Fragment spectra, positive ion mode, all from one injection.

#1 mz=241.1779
mz:55.0550, rel_int:19.8, ann:C4H7+
mz:57.0707, rel_int:90.6, ann:C4H9+
mz:59.0502, rel_int:7.5, ann:C3H7O+
mz:67.0550, rel_int:7.5, ann:C5H7+
mz:69.0707, rel_int:100.0, ann:C5H9+
mz:71.0863, rel_int:45.0, ann:C5H11+
mz:81.0707, rel_int:21.5, ann:C6H9+
mz:83.0863, rel_int:67.8, ann:C6H11+
mz:85.1017, rel_int:21.4, ann:C6H13+
mz:87.0448, rel_int:69.6, ann:C4H7O2+
mz:88.0221, rel_int:11.9
mz:93.0698, rel_int:7.7, ann:C7H9+
mz:95.0863, rel_int:40.7, ann:C7H11+
mz:97.0654, rel_int:11.6, ann:C6H9O+
mz:97.1020, rel_int:36.5, ann:C7H13+
mz:107.0860, rel_int:9.3, ann:C8H11+
mz:109.1015, rel_int:23.5, ann:C8H13+
mz:111.0807, rel_int:9.5, ann:C7H11O+
mz:111.1175, rel_int:36.7, ann:C8H15+
mz:119.9936, rel_int:8.0
mz:121.1017, rel_int:28.1, ann:C9H13+
mz:123.1171, rel_int:8.6, ann:C9H15+
mz:125.0966, rel_int:11.2, ann:C8H13O+
mz:133.0171, rel_int:7.2
mz:135.1171, rel_int:34.0, ann:C10H15+
mz:149.1328, rel_int:19.7, ann:C11H17+ (CH9NaO3 lost)
mz:181.1222, rel_int:10.8
mz:205.1955, rel_int:22.0
Ion formula probably C12H26NaO3+. This spectrum alone may not be enough to confirm it. Eluted at 38.4 min.

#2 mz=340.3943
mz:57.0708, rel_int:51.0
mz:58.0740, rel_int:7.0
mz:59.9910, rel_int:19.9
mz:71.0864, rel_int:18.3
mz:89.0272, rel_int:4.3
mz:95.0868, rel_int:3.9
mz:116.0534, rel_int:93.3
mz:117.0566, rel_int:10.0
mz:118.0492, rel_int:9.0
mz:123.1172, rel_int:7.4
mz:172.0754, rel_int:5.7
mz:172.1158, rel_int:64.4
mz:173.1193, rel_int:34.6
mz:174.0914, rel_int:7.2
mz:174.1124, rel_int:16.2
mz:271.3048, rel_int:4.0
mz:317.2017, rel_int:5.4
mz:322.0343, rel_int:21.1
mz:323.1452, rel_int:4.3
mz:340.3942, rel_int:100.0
Low-mass fragments fit 123.1172 C9H15+, 71.0864 C5H11+, 57.0708 C4H9+. Eluted at 38.4 min.

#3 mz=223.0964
mz:56.9656, rel_int:19.0
mz:57.0706, rel_int:11.9, ann:C4H9+
mz:69.0705, rel_int:4.3, ann:C5H9+
mz:71.0864, rel_int:8.2, ann:C5H11+
mz:83.0860, rel_int:3.5
mz:85.1018, rel_int:6.0
mz:95.0862, rel_int:5.8, ann:C7H11+
mz:96.0941, rel_int:2.6
mz:97.9920, rel_int:26.2
mz:101.0605, rel_int:2.5
mz:109.1015, rel_int:3.5
mz:111.1170, rel_int:4.2
mz:116.0023, rel_int:15.8
mz:123.1173, rel_int:11.3, ann:C9H15+ (C3O4 lost)
mz:149.0236, rel_int:100.0, ann:C8H5O3+ (C4H10O lost)
mz:150.0268, rel_int:3.1
mz:167.9936, rel_int:16.9
mz:174.8674, rel_int:3.2
mz:177.0548, rel_int:30.6, ann:C10H9O3+ (C2H6O lost)
mz:194.0788, rel_int:2.5
[M+H]+ of C12H14O4; a weak lead is Diethyl phthalate, CCOC(=O)c1ccccc1C(=O)OCC or something close to it. Likely class: Benzene and substituted derivatives. Eluted at 38.4 min.
Candidates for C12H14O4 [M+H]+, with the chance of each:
- Diethyl phthalate, CCOC(=O)c1ccccc1C(=O)OCC, p=0.44
- Monobutyl phthalate, CCCCOC(=O)c1ccccc1C(=O)O, p=0.12
- other, p=0.44

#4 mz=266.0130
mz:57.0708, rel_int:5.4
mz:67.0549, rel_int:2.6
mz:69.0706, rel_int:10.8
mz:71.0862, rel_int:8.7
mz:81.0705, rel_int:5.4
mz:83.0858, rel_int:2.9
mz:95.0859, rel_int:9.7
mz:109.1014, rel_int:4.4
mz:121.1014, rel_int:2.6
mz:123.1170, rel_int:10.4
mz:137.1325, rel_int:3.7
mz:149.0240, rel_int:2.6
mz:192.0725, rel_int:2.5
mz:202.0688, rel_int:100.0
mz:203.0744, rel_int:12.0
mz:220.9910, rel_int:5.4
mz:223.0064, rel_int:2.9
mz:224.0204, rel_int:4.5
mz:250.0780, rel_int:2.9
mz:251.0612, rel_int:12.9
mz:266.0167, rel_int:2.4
Low-mass fragments fit 57.0708 C4H9+. Eluted at 38.4 min.

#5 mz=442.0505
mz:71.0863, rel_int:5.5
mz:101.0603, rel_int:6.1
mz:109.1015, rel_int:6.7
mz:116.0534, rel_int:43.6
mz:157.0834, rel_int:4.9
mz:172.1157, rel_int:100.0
Low-mass fragments fit 109.1015 C8H13+, 101.0603 C5H9O2+, 71.0863 C5H11+. Eluted at 38.4 min.

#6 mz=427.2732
mz:57.0708, rel_int:45.7, ann:C4H9+
mz:71.0862, rel_int:25.6, ann:C5H11+
mz:85.1018, rel_int:18.3, ann:C6H13+
mz:89.0604, rel_int:100.0, ann:C4H9O2+
mz:90.0000, rel_int:4.7
mz:95.0861, rel_int:8.8, ann:C7H11+
mz:97.1017, rel_int:5.3, ann:C7H13+
mz:111.0443, rel_int:6.7, ann:C6H7O2+
mz:116.0538, rel_int:11.9
mz:116.0614, rel_int:4.3
mz:133.0862, rel_int:18.8, ann:C6H13O3+
mz:151.0965, rel_int:22.1, ann:C6H15O4+
mz:169.0348, rel_int:5.9, ann:C4H9O7+
mz:203.0937, rel_int:9.9
mz:251.0849, rel_int:7.9
mz:276.1382, rel_int:20.1
mz:311.2976, rel_int:5.8
mz:324.3270, rel_int:94.5
[M+H]+ of C20H42O7S; a weak lead is 2-[2-(2-tetradecoxyethoxy)ethoxy]ethyl hydrogen sulfate, CCCCCCCCCCCCCCOCCOCCOCCOS(=O)(=O)O or something close to it. Likely class: Organic sulfuric acids and derivatives. Eluted at 38.4 min.
Candidates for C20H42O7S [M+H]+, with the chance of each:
- 2-[2-(2-tetradecoxyethoxy)ethoxy]ethyl hydrogen sulfate, CCCCCCCCCCCCCCOCCOCCOCCOS(=O)(=O)O, p=0.42
- other, p=0.58

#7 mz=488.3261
mz:57.0706, rel_int:25.1, ann:C4H9+
mz:69.0707, rel_int:3.8
mz:71.0865, rel_int:30.7, ann:C5H11+
mz:85.1018, rel_int:15.3, ann:C6H13+
mz:87.0447, rel_int:4.7, ann:C4H7O2+
mz:89.0604, rel_int:100.0, ann:C4H9O2+
mz:90.0635, rel_int:3.4
mz:107.0707, rel_int:6.8, ann:C4H11O3+
mz:133.0862, rel_int:45.4, ann:C6H13O3+
mz:151.0968, rel_int:8.3, ann:C6H15O4+
mz:174.0916, rel_int:19.8
mz:177.1125, rel_int:5.5, ann:C8H17O4+
mz:195.1228, rel_int:37.0, ann:C8H19O5+
mz:203.0943, rel_int:4.6
mz:234.0587, rel_int:4.2
mz:235.0667, rel_int:17.2
mz:250.0893, rel_int:3.4
mz:281.1115, rel_int:3.4
mz:303.0271, rel_int:3.3
mz:391.3422, rel_int:4.5, ann:C22H47O5+ (H3NO3S lost)
[M+NH4]+ of C22H46O8S; a weak lead is CCCCCCCCCCCCCCOCCOCCOCCOCCOS(=O)(=O)O or something close to it. Likely class: Organic sulfuric acids and derivatives. Eluted at 38.4 min.
Candidates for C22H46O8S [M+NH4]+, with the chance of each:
- CCCCCCCCCCCCCCOCCOCCOCCOCCOS(=O)(=O)O, p=0.37
- other, p=0.63

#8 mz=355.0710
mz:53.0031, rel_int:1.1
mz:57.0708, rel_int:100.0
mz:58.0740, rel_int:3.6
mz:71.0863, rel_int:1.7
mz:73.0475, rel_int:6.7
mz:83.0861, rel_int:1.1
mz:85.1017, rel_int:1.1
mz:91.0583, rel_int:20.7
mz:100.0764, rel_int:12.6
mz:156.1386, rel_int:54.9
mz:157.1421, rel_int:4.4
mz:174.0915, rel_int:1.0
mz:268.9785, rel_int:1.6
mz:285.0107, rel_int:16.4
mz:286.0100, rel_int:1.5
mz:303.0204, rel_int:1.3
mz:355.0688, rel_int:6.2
Low-mass fragments fit 100.0764 C5H10NO+, 57.0708 C4H9+. Eluted at 38.4 min.

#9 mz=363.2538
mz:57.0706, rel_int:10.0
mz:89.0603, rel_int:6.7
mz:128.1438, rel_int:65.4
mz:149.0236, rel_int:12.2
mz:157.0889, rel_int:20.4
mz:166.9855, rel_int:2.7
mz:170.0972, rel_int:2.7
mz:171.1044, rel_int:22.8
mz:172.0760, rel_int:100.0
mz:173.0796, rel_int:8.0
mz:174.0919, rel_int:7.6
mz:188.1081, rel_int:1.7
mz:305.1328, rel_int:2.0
Ion formula probably C22H35O4+. Eluted at 38.4 min.

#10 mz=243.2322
mz:55.0553, rel_int:10.4, ann:C4H7+
mz:57.0342, rel_int:2.3
mz:57.0708, rel_int:53.3, ann:C4H9+
mz:58.0741, rel_int:2.0
mz:59.0499, rel_int:6.0, ann:C3H7O+
mz:67.0551, rel_int:6.7, ann:C5H7+
mz:69.0707, rel_int:100.0, ann:C5H9+
mz:70.0741, rel_int:1.6
mz:71.0864, rel_int:51.9, ann:C5H11+
mz:72.0894, rel_int:1.8
mz:81.0706, rel_int:21.2, ann:C6H9+
mz:83.0863, rel_int:18.4, ann:C6H11+
mz:85.1019, rel_int:18.5, ann:C6H13+
mz:95.0861, rel_int:34.1, ann:C7H11+
mz:96.0896, rel_int:1.7
mz:97.1018, rel_int:17.2, ann:C7H13+
mz:99.0810, rel_int:9.8, ann:C6H11O+
mz:109.1017, rel_int:25.8, ann:C8H13+
mz:111.1173, rel_int:19.4, ann:C8H15+
mz:115.0756, rel_int:6.9, ann:C6H11O2+
mz:117.0907, rel_int:1.8
mz:121.1016, rel_int:3.2
mz:123.1173, rel_int:77.4, ann:C9H15+
mz:124.1205, rel_int:6.5
mz:131.1073, rel_int:1.8
mz:137.1331, rel_int:11.6
mz:151.1490, rel_int:2.2
mz:226.1813, rel_int:2.0
Likely formula C15H30O2 ([M+H]+, ion C15H31O2+). Eluted at 38.5 min.

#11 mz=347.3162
mz:57.0707, rel_int:67.1, ann:C4H9+
mz:58.0739, rel_int:4.7
mz:71.0861, rel_int:31.6, ann:C5H11+
mz:81.0705, rel_int:4.4, ann:C6H9+
mz:85.1017, rel_int:19.6, ann:C6H13+
mz:89.0604, rel_int:100.0
mz:108.0451, rel_int:8.5
mz:133.0861, rel_int:21.5
mz:133.9040, rel_int:4.3
mz:151.0970, rel_int:14.6, ann:C6H15O4+
mz:156.1389, rel_int:7.0
mz:179.9935, rel_int:4.7
mz:181.0019, rel_int:20.6
mz:209.8494, rel_int:4.0
mz:213.1463, rel_int:7.1
mz:245.1814, rel_int:3.6
[M+H]+ of C20H42O4; a weak lead is 2-[2-(2-tetradecoxyethoxy)ethoxy]ethanol, CCCCCCCCCCCCCCOCCOCCOCCO or something close to it. Likely class: Organooxygen compounds. Eluted at 38.5 min.
Candidates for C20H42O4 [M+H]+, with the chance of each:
- 2-[2-(2-tetradecoxyethoxy)ethoxy]ethanol, CCCCCCCCCCCCCCOCCOCCOCCO, p=0.40
- other, p=0.60

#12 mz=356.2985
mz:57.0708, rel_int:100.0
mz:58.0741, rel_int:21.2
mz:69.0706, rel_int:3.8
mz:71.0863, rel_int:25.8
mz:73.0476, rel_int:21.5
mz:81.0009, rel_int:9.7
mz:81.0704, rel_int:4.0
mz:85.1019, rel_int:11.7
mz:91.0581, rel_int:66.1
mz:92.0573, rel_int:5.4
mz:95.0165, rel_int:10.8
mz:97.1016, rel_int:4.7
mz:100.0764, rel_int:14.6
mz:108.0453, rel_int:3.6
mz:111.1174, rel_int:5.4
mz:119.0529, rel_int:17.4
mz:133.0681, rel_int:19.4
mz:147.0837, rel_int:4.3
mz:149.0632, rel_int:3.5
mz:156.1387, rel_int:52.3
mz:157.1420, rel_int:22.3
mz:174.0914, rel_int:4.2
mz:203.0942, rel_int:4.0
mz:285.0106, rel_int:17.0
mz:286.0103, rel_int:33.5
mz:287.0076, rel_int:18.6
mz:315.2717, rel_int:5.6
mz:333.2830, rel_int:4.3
Tentative formulas, best first: C21H42NOS+ (51% of fragment height). Low-mass fragments fit 111.1174 C8H15+, 100.0764 C5H10NO+, 85.1019 C6H13+, 71.0863 C5H11+, 57.0708 C4H9+. Eluted at 38.5 min.

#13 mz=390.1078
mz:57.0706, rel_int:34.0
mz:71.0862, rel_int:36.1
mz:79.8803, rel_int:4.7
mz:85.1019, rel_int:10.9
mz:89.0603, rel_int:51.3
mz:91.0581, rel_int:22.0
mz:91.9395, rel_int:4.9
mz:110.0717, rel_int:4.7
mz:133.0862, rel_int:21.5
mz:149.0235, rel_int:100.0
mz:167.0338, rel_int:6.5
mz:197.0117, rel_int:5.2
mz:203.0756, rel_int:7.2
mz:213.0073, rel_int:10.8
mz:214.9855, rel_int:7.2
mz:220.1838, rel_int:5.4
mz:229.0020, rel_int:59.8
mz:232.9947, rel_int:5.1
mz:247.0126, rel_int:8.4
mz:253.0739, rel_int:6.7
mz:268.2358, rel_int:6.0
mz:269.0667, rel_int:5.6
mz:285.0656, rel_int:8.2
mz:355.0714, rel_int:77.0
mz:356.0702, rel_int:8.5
Precursor loses H2O + NH3 to 355.0714. Low-mass fragments fit 89.0603 C4H9O2+, 85.1019 C6H13+, 71.0862 C5H11+, 57.0706 C4H9+. Commonly read as 89.0603 (polyethylene glycol unit), though other structures fit. Eluted at 38.5 min.

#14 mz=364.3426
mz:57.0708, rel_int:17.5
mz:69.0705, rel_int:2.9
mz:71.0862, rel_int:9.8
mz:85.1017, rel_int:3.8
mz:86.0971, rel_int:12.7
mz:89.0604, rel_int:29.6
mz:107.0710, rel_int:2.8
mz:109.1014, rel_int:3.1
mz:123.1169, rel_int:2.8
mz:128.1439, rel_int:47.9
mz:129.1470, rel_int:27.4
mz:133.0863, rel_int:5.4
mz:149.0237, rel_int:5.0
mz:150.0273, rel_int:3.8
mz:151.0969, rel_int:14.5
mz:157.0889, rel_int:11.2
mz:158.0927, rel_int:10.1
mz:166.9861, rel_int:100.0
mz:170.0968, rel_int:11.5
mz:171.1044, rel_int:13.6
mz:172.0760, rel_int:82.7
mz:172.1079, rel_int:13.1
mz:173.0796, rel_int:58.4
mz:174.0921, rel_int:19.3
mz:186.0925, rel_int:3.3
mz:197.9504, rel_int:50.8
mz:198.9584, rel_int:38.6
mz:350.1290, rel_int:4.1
Composition C20H46NO4+; not identified further. Another ion of the same compound would help confirm this. Eluted at 38.5 min.

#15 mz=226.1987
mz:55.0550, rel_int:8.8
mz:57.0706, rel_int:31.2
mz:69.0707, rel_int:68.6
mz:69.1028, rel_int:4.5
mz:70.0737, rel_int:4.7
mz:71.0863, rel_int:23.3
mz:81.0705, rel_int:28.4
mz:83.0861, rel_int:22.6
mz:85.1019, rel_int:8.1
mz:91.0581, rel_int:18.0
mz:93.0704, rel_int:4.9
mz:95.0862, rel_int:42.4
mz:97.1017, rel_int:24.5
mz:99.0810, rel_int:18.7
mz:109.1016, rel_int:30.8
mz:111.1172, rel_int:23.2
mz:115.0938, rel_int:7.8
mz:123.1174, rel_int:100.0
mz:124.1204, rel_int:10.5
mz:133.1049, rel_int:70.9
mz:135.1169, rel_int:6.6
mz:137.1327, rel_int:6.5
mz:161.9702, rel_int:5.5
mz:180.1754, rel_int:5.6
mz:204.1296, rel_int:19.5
No annotation. Eluted at 38.5 min.

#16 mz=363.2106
mz:57.0708, rel_int:3.1, ann:C4H9+
mz:89.0603, rel_int:1.3
mz:128.1438, rel_int:25.0, ann:C8H18N+
mz:129.1471, rel_int:1.6
mz:149.0239, rel_int:3.0
mz:157.0891, rel_int:4.1
mz:166.9860, rel_int:1.9
mz:170.0965, rel_int:1.9
mz:171.1045, rel_int:9.2
mz:172.0760, rel_int:47.4, ann:C11H10NO+
mz:172.1077, rel_int:1.2
mz:173.0796, rel_int:4.4
mz:174.0920, rel_int:2.9
mz:188.1073, rel_int:0.9
mz:197.9510, rel_int:0.5
mz:203.0948, rel_int:0.9
mz:305.1313, rel_int:1.0
mz:348.1879, rel_int:1.2
mz:363.2108, rel_int:100.0, ann:precursor
[M+H]+ of C20H30N2O2S; a weak lead is N,N-dibutyl-5-(dimethylamino)naphthalene-1-sulfonamide, CCCCN(CCCC)S(=O)(=O)c1cccc2c(N(C)C)cccc12 or something close to it. Likely class: Naphthalenes. Eluted at 38.5 min.
Candidates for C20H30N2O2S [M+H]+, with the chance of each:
- N,N-dibutyl-5-(dimethylamino)naphthalene-1-sulfonamide, CCCCN(CCCC)S(=O)(=O)c1cccc2c(N(C)C)cccc12, p=0.22
- 5-(dimethylamino)-N-octylnaphthalene-1-sulfonamide, CCCCCCCCNS(=O)(=O)c1cccc2c(N(C)C)cccc12, p=0.08
- other, p=0.70

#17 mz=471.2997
mz:57.0707, rel_int:27.4, ann:C4H9+
mz:69.0706, rel_int:3.9
mz:71.0863, rel_int:26.7, ann:C5H11+
mz:73.0656, rel_int:2.5
mz:81.0704, rel_int:1.3
mz:83.0860, rel_int:4.6, ann:C6H11+
mz:85.1019, rel_int:20.4, ann:C6H13+
mz:87.0447, rel_int:2.4
mz:89.0604, rel_int:100.0, ann:C4H9O2+
mz:95.0860, rel_int:1.1
mz:97.1016, rel_int:1.9
mz:107.0707, rel_int:5.0, ann:C4H11O3+
mz:124.9909, rel_int:1.1
mz:133.0862, rel_int:30.3, ann:C6H13O3+
mz:142.9389, rel_int:4.2
mz:151.0967, rel_int:1.8
mz:171.1040, rel_int:1.2
mz:177.1123, rel_int:2.4
mz:195.1229, rel_int:10.3, ann:C8H19O5+
mz:197.0602, rel_int:2.5
mz:197.9228, rel_int:1.0
mz:202.0688, rel_int:2.1
mz:203.0935, rel_int:1.2
mz:230.7510, rel_int:1.1
mz:301.0866, rel_int:4.0
mz:301.9512, rel_int:1.0
mz:311.2941, rel_int:2.0
mz:322.1259, rel_int:1.7
[M+H]+ of C22H46O8S; a weak lead is CCCCCCCCCCCCCCOCCOCCOCCOCCOS(=O)(=O)O or something close to it. Eluted at 38.5 min.
Candidates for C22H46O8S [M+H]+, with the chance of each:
- CCCCCCCCCCCCCCOCCOCCOCCOCCOS(=O)(=O)O, p=0.30
- other, p=0.70

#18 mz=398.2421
mz:57.0707, rel_int:16.9, ann:C4H9+
mz:58.9354, rel_int:4.1
mz:71.0862, rel_int:7.1, ann:C5H11+
mz:85.1017, rel_int:4.7, ann:C6H13+
mz:89.0604, rel_int:21.5
mz:107.0707, rel_int:25.0, ann:C4H11O3+
mz:120.0814, rel_int:4.1, ann:C8H10N+
mz:123.9596, rel_int:4.2
mz:131.0692, rel_int:4.6
mz:172.0767, rel_int:6.0, ann:C11H10NO+
mz:174.0919, rel_int:6.0
mz:296.2975, rel_int:16.4
mz:398.2427, rel_int:100.0, ann:precursor
Likely formula C21H33N3O3 ([M+Na]+, ion C21H33N3NaO3+). Another ion of the same compound would help confirm this. Eluted at 38.5 min.

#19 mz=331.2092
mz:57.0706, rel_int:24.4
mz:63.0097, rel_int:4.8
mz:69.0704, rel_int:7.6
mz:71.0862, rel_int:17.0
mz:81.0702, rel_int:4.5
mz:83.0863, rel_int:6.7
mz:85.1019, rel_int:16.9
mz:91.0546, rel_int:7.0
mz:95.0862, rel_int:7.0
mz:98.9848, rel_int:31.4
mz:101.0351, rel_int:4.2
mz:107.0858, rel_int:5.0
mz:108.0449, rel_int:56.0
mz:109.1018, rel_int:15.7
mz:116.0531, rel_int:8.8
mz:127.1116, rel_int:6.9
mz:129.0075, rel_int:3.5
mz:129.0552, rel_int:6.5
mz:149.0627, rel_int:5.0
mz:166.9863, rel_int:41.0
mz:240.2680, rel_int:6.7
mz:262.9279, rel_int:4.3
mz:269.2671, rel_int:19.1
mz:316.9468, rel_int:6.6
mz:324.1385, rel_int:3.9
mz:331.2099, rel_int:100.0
Low-mass fragments fit 129.0552 C6H9O3+, 109.1018 C8H13+, 108.0449 C6H6NO+, 107.0858 C8H11+, 101.0351 C3H5N2O2+, 95.0862 C7H11+, 91.0546 C7H7+, 85.1019 C6H13+, 83.0863 C6H11+, 81.0702 C6H9+, 71.0862 C5H11+, 69.0704 C5H9+, 57.0706 C4H9+. Eluted at 38.5 min.

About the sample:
Source given for the study: environmental samples
Material: fracking fluid
Method: amino acid targeted analysis
Title: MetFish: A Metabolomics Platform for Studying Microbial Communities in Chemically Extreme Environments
